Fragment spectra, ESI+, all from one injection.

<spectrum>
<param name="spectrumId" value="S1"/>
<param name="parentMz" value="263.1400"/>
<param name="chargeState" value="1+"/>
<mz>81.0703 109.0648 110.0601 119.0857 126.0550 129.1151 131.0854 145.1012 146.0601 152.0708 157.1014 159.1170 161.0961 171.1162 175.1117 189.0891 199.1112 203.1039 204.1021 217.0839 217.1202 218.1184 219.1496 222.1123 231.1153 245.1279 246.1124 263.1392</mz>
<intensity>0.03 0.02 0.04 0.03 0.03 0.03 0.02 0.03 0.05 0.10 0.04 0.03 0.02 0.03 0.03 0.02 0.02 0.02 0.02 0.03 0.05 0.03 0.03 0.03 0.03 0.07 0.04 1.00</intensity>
<ion>"C6H9+ (C8H10N2O3 lost)" "C7H9O+ (C7H10N2O2 lost)" "C6H8NO+ (C8H11NO2 lost)" "C9H11+ (C5H8N2O3 lost)" "C6H8NO2+ (C8H11NO lost)" "" "C10H11+ (C4H8N2O3 lost)" "C11H13+ (C3H6N2O3 lost)" "C9H8NO+ (C5H11NO2 lost)" "C8H10NO2+ (C6H9NO lost)" "C12H13+ (C2H6N2O3 lost)" "C12H15+ (C2H4N2O3 lost)" "C11H13O+ (C3H6N2O2 lost)" "C13H15+ (CH4N2O3 lost)" "C12H15O+ (C2H4N2O2 lost)" "" "" "" "C12H14NO2+ (C2H5NO lost)" "" "" "C13H16NO2+ (CH3NO lost)" "C13H19N2O+ (CO2 lost)" "C12H16NO3+ (C2H3N lost)" "" "C14H17N2O2+ (H2O lost)" "C14H16NO3+ (NH3 lost)" "C14H19N2O3+ (precursor)"</ion>
</spectrum>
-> Ion formula probably C14H19N2O3+. RT = 4.1 min

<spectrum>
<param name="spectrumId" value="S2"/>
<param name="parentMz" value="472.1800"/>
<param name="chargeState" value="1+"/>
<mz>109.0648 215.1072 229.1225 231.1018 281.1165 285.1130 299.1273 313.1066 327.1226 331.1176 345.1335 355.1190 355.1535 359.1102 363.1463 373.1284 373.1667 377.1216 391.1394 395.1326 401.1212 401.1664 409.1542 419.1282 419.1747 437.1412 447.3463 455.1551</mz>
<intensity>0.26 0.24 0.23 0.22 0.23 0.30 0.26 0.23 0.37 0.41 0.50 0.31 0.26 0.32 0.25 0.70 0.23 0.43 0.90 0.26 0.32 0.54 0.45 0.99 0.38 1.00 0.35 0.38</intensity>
<ion>"C7H9O+" "C14H15O2+" "C15H17O2+" "C14H15O3+" "C18H17O3+ (C3H13NO8 lost)" "" "C18H19O4+ (C3H11NO7 lost)" "C18H17O5+ (C3H13NO6 lost)" "C19H19O5+ (C2H11NO6 lost)" "C18H19O6+ (C3H11NO5 lost)" "C19H21O6+ (C2H9NO5 lost)" "C20H19O6+ (CH11NO5 lost)" "" "" "" "C20H21O7+ (CH9NO4 lost)" "" "" "C20H23O8+ (CH7NO3 lost)" "C19H23O9+ (C2H7NO2 lost)" "" "" "" "" "" "" "" "C21H27O11+ (NH3 lost)"</ion>
</spectrum>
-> C21H30NO11+; most likely C21H26O11 as [M+NH4]+. No structure assigned. RT = 4.2 min

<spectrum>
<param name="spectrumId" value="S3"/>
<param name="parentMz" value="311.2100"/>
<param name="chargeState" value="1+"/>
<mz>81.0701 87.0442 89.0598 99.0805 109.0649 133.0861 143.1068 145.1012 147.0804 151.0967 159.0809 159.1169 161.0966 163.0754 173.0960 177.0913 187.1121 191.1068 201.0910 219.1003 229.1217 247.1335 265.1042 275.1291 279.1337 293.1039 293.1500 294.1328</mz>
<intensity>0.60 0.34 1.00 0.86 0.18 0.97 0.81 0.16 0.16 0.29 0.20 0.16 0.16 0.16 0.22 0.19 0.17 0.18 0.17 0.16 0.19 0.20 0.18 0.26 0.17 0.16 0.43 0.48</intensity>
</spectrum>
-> Fragments with one fitting formula: 159.1169 C12H15+, 145.1012 C11H13+, 133.0861 C6H13O3+, 109.0649 C7H9O+, 99.0805 C6H11O+, 89.0598 C4H9O2+, 87.0442 C4H7O2+, 81.0701 C6H9+. No confident formula. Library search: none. RT = 4.2 min

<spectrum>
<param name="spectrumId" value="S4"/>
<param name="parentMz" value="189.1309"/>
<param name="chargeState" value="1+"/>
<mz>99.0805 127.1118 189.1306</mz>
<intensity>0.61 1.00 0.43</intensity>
<ion>"C6H11O+ (C4H10S lost)" "C8H15O+ (C2H6S lost)" "C10H21OS+ (precursor)"</ion>
</spectrum>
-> C10H21OS+; most likely C10H21OS as [M]+. No structure assigned. RT = 4.2 min.
Ranked candidates for C10H21OS [M]+: CCCCCC(=O)CC[S+](C)C (in silico) 0.15; something else 0.85

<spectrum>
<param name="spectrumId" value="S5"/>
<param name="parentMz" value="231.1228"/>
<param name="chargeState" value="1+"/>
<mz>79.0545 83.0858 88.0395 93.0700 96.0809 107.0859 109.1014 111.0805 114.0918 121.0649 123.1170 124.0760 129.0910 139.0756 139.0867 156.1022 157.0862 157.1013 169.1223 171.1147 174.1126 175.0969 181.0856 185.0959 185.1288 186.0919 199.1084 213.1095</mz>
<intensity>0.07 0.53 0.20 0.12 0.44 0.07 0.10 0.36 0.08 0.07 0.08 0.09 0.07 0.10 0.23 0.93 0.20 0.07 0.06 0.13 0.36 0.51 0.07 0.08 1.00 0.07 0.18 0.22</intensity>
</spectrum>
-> Ion formula probably C11H19O5+. Some main peaks are unassigned, so the spectrum may be mixed. RT = 4.2 min

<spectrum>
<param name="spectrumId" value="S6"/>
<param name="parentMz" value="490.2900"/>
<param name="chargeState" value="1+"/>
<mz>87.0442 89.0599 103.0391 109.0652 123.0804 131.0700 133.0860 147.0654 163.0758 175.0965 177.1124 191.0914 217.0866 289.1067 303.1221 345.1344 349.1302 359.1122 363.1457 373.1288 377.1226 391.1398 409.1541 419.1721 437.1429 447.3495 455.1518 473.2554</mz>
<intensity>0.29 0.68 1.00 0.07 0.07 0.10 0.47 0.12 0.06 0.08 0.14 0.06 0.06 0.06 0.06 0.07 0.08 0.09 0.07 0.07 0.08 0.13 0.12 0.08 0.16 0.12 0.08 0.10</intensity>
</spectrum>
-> Fragments with one fitting formula: 147.0654 C6H11O4+, 133.0860 C6H13O3+, 131.0700 C6H11O3+, 123.0804 C8H11O+, 109.0652 C7H9O+, 103.0391 C4H7O3+, 89.0599 C4H9O2+, 87.0442 C4H7O2+. Formula candidates: C22H46NNaO7P+ 0.19. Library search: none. RT = 4.2 min

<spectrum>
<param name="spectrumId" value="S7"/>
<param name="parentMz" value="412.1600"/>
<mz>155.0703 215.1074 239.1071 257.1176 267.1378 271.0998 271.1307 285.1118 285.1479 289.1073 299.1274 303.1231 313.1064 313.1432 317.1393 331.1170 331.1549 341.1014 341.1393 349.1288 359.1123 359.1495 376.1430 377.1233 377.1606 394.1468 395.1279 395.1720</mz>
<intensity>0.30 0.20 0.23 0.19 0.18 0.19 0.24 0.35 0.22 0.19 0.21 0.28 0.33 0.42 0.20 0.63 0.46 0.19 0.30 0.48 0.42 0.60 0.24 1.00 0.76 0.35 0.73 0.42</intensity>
<ion>"C8H11O3+" "C14H15O2+ (C5H11NO7 lost)" "C16H15O2+ (C3H11NO7 lost)" "C16H17O3+ (C3H9NO6 lost)" "C18H19O2+ (CH7NO7 lost)" "" "" "C17H17O4+ (C2H9NO5 lost)" "C18H21O3+ (CH5NO6 lost)" "C16H17O5+ (C3H9NO4 lost)" "C18H19O4+ (CH7NO5 lost)" "C17H19O5+ (C2H7NO4 lost)" "C18H17O5+ (CH9NO4 lost)" "" "C18H21O5+ (CH5NO4 lost)" "C18H19O6+ (CH7NO3 lost)" "" "C19H17O6+ (H9NO3 lost)" "" "C18H21O7+ (CH5NO2 lost)" "C19H19O7+ (2 H2O + NH3 lost)" "" "" "C19H21O8+ (H2O + NH3 lost)" "" "" "" ""</ion>
</spectrum>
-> C19H26NO9+; most likely C19H22O9 as [M+NH4]+. No structure assigned. RT = 4.2 min

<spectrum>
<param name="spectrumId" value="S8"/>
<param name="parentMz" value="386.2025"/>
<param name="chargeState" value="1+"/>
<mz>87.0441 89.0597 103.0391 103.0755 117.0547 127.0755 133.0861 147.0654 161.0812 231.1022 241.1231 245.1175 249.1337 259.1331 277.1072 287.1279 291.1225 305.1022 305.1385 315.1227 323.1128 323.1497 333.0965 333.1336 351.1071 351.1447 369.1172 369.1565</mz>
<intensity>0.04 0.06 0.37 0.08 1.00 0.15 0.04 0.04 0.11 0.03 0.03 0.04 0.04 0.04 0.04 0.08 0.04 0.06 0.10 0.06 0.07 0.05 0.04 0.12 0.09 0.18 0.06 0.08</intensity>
<ion>"" "C4H9O2+" "C4H7O3+" "C5H11O2+" "C5H9O3+" "C7H11O2+" "" "" "C7H13O4+" "" "" "" "" "" "" "" "" "" "" "" "" "" "" "" "" "" "" ""</ion>
</spectrum>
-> [M+NH4]+ of C15H28O10; a weak lead is COC(=O)COCCOCCOCCOCCOCCOCC(=O)O or something close to it. RT = 4.2 min.
Ranked candidates for C15H28O10 [M+NH4]+: COC(=O)COCCOCCOCCOCCOCCOCC(=O)O 0.25; something else 0.75

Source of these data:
Source given for the study: environmental samples
Mass spectrometer: Q Exactive
Sample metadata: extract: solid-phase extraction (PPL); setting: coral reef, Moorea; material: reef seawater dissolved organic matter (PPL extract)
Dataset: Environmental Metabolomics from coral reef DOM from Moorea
